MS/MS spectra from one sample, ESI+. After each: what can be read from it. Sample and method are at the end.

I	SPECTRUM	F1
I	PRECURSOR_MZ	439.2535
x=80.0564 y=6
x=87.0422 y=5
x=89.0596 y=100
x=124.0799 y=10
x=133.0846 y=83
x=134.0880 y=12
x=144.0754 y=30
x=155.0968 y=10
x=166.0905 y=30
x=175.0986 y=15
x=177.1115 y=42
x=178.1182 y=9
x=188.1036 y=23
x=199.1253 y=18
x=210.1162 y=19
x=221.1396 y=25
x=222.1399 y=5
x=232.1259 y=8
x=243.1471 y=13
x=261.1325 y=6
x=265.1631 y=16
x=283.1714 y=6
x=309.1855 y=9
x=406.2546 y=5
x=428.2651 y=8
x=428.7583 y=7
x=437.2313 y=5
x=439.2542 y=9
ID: Best ion formula, uncertain: C20H39O10+. This ion alone may not settle the call. tR 3.3 min.

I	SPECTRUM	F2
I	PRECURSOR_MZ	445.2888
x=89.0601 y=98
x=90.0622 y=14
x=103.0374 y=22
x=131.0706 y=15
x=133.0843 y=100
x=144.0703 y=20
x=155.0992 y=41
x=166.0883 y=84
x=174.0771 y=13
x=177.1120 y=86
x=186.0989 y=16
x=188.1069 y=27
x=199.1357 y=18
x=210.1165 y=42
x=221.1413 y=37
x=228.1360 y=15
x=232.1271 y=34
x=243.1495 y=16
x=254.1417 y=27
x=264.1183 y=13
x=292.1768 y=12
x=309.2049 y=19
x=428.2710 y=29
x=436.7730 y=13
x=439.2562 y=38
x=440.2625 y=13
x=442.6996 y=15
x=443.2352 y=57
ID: By mass alone: 131.0706 C6H11O3+, 89.0601 C4H9O2+. Possible markers: 89.0601 (polyethylene glycol unit). tR 3.3 min.

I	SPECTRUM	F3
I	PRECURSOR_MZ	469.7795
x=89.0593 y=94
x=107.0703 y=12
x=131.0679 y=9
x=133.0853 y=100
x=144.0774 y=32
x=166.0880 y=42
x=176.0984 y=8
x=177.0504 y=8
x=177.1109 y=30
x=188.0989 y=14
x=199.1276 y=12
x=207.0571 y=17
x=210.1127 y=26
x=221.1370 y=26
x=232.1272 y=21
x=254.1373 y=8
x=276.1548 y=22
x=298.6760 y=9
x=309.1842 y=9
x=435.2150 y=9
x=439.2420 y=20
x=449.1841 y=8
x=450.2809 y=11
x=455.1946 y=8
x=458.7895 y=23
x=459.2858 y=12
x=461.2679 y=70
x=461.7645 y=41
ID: By mass alone: 107.0703 C4H11O3+, 89.0593 C4H9O2+. Possible markers: 89.0593 (polyethylene glycol unit). tR 3.4 min.

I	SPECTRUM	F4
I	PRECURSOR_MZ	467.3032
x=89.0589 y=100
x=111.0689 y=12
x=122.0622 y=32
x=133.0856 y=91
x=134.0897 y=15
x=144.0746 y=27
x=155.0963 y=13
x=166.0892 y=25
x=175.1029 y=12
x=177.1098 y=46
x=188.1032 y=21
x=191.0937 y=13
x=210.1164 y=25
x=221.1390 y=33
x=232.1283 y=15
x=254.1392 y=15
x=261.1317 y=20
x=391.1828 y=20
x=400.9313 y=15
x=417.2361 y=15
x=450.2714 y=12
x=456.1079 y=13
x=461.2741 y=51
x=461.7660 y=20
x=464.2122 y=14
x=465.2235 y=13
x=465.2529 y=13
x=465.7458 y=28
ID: Best ion formula, uncertain: C26H43O7+. A better scan would help confirm this. Much of the strong signal is not assigned to this ion. tR 3.4 min.

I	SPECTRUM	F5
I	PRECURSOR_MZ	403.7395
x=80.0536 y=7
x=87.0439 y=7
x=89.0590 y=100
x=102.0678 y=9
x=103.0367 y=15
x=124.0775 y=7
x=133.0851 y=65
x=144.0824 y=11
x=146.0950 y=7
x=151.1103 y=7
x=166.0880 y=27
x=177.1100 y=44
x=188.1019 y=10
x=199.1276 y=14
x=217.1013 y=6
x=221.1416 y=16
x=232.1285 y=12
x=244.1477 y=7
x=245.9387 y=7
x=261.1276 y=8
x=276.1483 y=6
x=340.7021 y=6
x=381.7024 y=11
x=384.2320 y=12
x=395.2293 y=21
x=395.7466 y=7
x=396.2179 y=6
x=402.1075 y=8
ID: By mass alone: 89.0590 C4H9O2+, 87.0439 C4H7O2+. Possible markers: 89.0590 (polyethylene glycol unit). tR 3.3 min.

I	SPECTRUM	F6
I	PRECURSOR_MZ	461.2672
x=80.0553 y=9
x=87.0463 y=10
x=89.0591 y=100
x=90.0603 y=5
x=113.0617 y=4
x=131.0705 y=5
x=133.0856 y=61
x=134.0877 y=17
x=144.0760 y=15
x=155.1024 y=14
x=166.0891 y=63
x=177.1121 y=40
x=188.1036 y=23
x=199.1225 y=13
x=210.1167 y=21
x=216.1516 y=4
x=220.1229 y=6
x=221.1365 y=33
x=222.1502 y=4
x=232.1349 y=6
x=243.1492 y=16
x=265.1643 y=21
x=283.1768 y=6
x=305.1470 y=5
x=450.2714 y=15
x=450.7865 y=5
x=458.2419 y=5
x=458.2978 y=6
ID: By mass alone: 144.0760 C5H10N3O2+, 89.0591 C4H9O2+. Possible markers: 89.0591 (polyethylene glycol unit). Ranked ion formulas (unconfirmed): C22H41N2O6S+ (78% of fragment height). tR 3.4 min.

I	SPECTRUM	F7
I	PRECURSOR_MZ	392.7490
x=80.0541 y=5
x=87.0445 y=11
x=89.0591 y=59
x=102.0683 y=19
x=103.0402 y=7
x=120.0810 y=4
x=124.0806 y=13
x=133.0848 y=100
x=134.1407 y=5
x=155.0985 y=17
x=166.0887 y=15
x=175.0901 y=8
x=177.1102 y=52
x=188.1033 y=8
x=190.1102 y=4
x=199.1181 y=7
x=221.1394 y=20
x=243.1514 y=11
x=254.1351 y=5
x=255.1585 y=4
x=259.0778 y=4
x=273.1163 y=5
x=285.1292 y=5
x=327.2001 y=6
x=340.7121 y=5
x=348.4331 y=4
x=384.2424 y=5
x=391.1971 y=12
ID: By mass alone: 89.0591 C4H9O2+, 87.0445 C4H7O2+. Possible markers: 89.0591 (polyethylene glycol unit). tR 3.3 min.

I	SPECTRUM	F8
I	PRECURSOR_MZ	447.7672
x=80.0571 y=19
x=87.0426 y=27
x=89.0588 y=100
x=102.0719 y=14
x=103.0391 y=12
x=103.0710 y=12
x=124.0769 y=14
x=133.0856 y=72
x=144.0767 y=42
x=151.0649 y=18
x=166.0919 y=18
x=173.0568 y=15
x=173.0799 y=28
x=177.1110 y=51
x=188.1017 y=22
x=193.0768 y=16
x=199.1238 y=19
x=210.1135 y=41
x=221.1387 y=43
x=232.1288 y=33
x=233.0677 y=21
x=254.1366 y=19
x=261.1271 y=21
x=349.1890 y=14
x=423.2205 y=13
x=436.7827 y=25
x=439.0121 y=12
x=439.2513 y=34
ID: By mass alone: 103.0391 C4H7O3+, 89.0588 C4H9O2+. Possible markers: 89.0588 (polyethylene glycol unit). tR 3.4 min.

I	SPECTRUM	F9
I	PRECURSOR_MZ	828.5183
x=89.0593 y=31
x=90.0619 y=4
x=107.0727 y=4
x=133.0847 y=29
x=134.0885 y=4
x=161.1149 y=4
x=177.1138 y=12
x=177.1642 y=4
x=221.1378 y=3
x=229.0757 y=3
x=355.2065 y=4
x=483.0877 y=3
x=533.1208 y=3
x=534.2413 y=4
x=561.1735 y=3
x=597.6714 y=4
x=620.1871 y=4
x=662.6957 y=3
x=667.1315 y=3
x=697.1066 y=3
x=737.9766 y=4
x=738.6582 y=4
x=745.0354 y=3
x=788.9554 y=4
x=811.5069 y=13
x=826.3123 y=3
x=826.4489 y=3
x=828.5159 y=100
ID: Best ion formula, uncertain: C36H78NO19+. tR 3.3 min.

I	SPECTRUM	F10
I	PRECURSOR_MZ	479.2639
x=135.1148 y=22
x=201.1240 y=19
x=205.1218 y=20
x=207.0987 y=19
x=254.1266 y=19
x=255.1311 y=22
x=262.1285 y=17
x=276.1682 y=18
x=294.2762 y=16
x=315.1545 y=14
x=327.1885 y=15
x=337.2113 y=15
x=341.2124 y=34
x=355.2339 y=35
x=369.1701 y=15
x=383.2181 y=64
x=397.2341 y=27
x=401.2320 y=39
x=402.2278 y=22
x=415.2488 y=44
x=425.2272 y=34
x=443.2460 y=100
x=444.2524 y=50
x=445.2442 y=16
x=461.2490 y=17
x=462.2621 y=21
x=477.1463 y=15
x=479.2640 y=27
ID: Mass differences fit CH2O2 + H2O to 415.2488. Best ion formula, uncertain: C26H39O8+. A better scan would help confirm this. tR 3.3 min.

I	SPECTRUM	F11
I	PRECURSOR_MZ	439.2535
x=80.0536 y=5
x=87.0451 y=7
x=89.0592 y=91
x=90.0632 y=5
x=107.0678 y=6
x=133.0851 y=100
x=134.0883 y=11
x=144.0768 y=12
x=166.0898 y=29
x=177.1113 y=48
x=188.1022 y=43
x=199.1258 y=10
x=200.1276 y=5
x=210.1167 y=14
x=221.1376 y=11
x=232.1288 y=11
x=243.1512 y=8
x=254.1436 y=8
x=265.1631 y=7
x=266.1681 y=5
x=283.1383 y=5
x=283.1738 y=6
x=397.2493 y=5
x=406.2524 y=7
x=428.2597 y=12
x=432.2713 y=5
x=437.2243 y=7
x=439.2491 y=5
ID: Best ion formula, uncertain: C20H39O10+. This ion alone may not settle the call. tR 3.3 min.

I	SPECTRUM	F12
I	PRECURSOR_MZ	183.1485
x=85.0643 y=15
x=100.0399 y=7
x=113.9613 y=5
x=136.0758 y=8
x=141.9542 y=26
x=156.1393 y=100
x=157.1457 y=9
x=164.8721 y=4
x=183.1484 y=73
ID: Likely formula C10H18N2O ([M+H]+, ion C10H19N2O+). tR 3.3 min.

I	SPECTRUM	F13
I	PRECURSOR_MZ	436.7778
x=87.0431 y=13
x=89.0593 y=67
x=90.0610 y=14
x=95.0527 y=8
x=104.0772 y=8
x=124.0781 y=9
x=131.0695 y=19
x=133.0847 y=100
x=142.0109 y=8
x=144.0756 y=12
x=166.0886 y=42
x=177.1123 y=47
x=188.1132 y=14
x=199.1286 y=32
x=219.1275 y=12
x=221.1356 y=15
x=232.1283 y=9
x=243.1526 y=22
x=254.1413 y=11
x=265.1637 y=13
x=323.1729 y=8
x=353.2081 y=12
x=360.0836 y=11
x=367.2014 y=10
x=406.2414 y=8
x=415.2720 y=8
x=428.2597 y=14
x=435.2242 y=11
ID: By mass alone: 144.0756 C5H10N3O2+, 89.0593 C4H9O2+, 87.0431 C4H7O2+. Possible markers: 89.0593 (polyethylene glycol unit). tR 3.4 min.

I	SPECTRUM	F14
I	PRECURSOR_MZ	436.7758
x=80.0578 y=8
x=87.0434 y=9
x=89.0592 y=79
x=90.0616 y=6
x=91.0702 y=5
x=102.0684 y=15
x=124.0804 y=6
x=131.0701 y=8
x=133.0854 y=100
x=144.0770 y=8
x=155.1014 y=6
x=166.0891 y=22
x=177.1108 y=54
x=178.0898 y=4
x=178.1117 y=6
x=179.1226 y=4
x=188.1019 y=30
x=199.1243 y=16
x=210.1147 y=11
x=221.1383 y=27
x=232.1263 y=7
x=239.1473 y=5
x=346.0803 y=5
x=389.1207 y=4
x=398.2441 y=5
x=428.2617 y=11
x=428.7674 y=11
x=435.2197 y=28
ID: By mass alone: 89.0592 C4H9O2+, 87.0434 C4H7O2+. Possible markers: 89.0592 (polyethylene glycol unit). tR 3.3 min.

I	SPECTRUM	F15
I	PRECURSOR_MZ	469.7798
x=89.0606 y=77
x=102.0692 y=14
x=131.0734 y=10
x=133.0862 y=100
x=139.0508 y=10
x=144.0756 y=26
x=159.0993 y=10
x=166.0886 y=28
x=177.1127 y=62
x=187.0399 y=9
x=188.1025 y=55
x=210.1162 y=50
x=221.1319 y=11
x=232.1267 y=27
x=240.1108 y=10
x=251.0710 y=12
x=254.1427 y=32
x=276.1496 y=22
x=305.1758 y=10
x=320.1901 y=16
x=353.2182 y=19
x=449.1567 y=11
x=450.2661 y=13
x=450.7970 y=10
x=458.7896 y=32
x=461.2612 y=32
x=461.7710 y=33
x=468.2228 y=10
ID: By mass alone: 144.0756 C5H10N3O2+, 133.0862 C6H13O3+. Possible markers: 133.0862 (polyethylene glycol unit). tR 3.4 min.

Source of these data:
Organism or sample type: Homo sapiens
Acquired on: maXis impact HD
Material: stool (fecal swab)
Method: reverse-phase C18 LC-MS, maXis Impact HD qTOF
Extract: 90% ethanol-water
Dataset: American Gut Phase 1 - Metabolomics
Keywords: human, stool, fecal, metabolome
